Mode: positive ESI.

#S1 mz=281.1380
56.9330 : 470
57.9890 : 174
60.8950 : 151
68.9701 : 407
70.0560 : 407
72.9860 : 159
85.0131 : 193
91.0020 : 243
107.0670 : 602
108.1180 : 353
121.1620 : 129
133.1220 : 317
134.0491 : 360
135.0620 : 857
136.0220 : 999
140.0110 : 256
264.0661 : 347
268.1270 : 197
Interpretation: Composition C15H21O5+; not identified further. This scan alone may not settle the call. Much of the strong signal is not assigned to this ion. It comes off at 12.7 min.

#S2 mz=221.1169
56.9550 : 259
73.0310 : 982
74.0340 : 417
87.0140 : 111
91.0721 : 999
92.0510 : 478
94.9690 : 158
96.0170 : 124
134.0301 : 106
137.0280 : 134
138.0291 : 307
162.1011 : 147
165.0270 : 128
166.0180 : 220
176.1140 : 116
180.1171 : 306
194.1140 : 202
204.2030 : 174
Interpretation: Composition C13H17O3+; not identified further. This scan alone may not settle the call. Much of the strong signal is not assigned to this ion. It comes off at 12.7 min.

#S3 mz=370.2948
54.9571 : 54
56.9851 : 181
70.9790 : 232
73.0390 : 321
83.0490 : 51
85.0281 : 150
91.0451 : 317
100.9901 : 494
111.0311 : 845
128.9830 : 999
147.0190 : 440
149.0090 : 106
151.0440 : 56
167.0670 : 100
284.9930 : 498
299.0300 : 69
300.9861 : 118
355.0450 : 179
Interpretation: Composition C21H40NO4+; not identified further. This scan alone may not settle the call. Much of the strong signal is not assigned to this ion. It comes off at 12.7 min.

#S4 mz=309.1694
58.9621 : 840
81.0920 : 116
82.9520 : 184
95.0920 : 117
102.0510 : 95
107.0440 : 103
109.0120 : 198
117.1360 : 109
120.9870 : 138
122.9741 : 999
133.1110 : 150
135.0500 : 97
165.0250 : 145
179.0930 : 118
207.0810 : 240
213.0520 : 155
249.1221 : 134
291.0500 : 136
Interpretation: No confident formula. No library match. It comes off at 12.7 min.

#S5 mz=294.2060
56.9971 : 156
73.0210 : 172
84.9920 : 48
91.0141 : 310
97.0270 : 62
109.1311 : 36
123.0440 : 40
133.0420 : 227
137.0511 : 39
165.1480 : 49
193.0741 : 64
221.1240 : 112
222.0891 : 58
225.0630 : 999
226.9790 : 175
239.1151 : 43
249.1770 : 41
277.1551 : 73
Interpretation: Ion formula probably C17H28NO3+. This scan alone may not settle the call. Much of the strong signal is not assigned to this ion. It comes off at 12.7 min.

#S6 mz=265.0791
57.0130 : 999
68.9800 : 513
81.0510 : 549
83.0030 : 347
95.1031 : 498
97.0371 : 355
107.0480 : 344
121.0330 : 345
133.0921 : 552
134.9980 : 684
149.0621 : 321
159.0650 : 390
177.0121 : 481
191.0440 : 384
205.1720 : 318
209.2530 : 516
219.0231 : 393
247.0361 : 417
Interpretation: No confident formula. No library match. It comes off at 12.7 min.

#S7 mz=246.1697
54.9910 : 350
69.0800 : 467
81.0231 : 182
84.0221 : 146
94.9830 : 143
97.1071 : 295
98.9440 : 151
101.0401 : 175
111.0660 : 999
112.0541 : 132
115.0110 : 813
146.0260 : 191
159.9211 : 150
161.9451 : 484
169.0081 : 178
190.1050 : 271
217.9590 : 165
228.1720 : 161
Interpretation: Ion formula probably C12H24NO4+. Much of the strong signal is not assigned to this ion. It comes off at 12.7 min.

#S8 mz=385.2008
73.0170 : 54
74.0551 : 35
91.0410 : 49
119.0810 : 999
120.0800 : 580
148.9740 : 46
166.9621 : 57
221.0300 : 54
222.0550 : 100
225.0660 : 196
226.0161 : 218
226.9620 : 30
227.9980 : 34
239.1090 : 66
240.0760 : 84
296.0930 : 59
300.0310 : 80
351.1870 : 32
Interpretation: No confident formula. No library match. It comes off at 12.7 min.

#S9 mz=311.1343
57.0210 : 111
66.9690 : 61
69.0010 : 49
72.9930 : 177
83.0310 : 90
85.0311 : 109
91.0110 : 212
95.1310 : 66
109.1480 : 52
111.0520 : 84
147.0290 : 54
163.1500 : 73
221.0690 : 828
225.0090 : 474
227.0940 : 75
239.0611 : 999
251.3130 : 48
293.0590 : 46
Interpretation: Reads as siloxane background ion. This scan alone may not settle the call. Confidence 0.93. It comes off at 12.7 min.

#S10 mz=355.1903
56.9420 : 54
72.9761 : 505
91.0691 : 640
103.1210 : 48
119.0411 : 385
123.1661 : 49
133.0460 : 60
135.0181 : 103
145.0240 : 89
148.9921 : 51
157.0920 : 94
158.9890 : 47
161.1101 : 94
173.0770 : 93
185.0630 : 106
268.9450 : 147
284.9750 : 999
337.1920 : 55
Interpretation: Reads as siloxane background ion. This scan alone may not settle the call. Confidence 0.93. It comes off at 12.7 min.

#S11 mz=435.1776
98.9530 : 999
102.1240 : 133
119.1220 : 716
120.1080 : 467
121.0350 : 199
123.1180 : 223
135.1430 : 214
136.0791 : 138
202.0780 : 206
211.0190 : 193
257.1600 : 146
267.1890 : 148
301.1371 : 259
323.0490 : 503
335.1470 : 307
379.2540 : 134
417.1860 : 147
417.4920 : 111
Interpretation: Ion formula probably C24H28NaO6+. Another ion of the same compound would help confirm this. It comes off at 12.7 min.

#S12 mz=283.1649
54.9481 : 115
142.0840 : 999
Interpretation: Ion formula probably C14H23N2O4+. This scan alone may not settle the call. Much of the strong signal is not assigned to this ion. It comes off at 12.7 min.

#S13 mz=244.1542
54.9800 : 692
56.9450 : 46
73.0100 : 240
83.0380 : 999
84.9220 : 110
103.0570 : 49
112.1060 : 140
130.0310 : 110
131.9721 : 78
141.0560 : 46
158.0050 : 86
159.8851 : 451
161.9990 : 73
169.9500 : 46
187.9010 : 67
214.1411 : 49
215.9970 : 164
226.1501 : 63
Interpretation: Ion formula probably C12H22NO4+. Much of the strong signal is not assigned to this ion. It comes off at 12.7 min.

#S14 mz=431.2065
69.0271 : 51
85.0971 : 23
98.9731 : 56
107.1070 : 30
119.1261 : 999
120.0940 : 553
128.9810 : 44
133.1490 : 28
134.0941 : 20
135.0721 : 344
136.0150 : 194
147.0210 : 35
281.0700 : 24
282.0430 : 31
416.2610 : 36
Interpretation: Ion formula probably C24H31O7+. This scan alone may not settle the call. Much of the strong signal is not assigned to this ion. It comes off at 12.7 min.

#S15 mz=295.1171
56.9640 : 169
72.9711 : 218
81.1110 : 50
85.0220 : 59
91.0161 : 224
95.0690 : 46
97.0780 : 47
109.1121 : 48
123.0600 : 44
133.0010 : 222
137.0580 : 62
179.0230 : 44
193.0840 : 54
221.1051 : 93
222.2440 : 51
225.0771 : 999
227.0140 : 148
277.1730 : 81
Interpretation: Reads as siloxane background ion. This scan alone may not settle the call. Confidence 0.93. It comes off at 12.8 min.

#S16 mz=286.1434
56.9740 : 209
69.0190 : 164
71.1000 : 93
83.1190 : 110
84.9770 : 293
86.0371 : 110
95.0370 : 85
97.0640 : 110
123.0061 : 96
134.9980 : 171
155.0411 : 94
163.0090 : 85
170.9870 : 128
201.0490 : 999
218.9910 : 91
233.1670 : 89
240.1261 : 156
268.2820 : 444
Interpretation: Ion formula probably C17H20NO3+. Much of the strong signal is not assigned to this ion. It comes off at 12.8 min.

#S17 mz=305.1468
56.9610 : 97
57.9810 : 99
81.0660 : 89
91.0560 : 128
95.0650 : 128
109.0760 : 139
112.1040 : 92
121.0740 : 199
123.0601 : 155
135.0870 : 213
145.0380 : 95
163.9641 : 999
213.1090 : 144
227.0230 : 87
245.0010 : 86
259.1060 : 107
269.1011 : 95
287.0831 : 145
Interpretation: Ion formula probably C14H22N2NaO4+. Another ion of the same compound would help confirm this. It comes off at 12.8 min.

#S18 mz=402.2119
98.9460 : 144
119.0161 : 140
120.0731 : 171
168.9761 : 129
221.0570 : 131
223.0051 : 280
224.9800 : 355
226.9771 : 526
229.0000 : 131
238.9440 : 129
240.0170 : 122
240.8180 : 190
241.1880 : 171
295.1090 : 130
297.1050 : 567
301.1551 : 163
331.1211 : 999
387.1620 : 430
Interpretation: Reads as siloxane background ion. This scan alone may not settle the call. Confidence 0.93. It comes off at 12.8 min.

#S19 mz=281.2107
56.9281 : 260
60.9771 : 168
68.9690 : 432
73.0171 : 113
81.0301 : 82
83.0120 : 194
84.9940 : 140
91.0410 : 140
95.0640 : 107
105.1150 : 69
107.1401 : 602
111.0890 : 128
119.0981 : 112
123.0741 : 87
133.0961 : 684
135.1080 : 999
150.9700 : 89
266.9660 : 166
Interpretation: No confident formula. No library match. It comes off at 12.8 min.

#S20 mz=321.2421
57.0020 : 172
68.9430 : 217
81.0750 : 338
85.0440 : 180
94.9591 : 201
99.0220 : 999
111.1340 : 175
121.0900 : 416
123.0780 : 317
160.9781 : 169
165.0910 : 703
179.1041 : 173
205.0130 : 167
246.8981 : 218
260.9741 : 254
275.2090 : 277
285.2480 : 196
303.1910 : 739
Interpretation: Ion formula probably C20H33O3+. It comes off at 12.8 min.

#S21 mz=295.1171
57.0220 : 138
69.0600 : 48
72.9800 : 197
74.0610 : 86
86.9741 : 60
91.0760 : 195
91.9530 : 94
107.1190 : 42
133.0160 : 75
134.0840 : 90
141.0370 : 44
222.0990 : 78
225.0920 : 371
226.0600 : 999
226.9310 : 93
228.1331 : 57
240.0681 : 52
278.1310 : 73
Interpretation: Reads as siloxane background ion. This scan alone may not settle the call. Confidence 0.93. It comes off at 12.8 min.

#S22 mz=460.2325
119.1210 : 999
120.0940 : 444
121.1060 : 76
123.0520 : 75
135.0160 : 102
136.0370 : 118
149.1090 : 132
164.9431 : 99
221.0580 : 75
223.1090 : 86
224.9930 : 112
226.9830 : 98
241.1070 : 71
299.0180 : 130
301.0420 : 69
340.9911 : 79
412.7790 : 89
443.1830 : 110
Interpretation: Ion formula probably C25H34NO7+. This scan alone may not settle the call. Much of the strong signal is not assigned to this ion. It comes off at 12.8 min.

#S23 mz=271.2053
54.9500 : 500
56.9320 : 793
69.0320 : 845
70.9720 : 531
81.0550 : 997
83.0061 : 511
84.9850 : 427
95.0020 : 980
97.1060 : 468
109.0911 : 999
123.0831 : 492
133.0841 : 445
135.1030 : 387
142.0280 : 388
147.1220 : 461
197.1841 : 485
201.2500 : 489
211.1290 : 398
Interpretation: No confident formula. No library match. It comes off at 12.8 min.

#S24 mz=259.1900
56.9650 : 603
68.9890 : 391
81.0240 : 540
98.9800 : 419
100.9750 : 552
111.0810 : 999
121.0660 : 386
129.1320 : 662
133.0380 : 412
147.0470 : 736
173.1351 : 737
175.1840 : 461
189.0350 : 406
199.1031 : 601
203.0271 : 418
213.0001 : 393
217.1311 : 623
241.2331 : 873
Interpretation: No confident formula. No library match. It comes off at 12.8 min.

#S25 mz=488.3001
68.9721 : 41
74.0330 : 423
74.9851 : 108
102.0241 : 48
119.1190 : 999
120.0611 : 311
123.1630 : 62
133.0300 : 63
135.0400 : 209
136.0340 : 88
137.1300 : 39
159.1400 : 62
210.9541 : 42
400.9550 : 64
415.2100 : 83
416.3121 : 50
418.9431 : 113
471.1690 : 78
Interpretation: Ion formula probably C28H42NO6+. This scan alone may not settle the call. Much of the strong signal is not assigned to this ion. It comes off at 12.8 min.

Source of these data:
Organism: Homo sapiens
MS platform: Orbitrap Eclipse
Material: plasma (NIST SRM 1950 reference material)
Method: MS/MS in quadrupole linear ion trap
Data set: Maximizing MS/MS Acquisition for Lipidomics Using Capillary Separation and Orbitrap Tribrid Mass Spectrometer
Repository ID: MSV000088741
